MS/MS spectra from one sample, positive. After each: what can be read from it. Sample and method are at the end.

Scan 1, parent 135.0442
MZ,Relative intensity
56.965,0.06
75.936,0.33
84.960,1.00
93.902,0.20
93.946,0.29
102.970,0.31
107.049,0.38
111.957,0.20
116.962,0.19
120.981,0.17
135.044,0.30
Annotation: Tentative composition C8H7O2+. Some main peaks are unassigned, so the spectrum may be mixed. Eluted at 17 s.

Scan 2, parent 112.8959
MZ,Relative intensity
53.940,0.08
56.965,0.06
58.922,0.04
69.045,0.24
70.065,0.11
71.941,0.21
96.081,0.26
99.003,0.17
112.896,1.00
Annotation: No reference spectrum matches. No confident formula. Eluted at 18 s.

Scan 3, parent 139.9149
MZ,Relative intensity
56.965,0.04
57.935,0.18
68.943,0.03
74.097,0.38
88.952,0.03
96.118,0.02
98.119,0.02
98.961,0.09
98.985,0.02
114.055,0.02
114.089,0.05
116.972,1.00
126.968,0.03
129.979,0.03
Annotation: Reads as inorganic or metal-containing ion. Confidence 0.80. Eluted at 19 s.

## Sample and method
Source given for the study: environmental samples
Instrument: Q Exactive
Preparation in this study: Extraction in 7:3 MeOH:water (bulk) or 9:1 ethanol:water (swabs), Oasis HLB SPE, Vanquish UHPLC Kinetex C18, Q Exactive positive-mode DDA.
Material: soil
Method: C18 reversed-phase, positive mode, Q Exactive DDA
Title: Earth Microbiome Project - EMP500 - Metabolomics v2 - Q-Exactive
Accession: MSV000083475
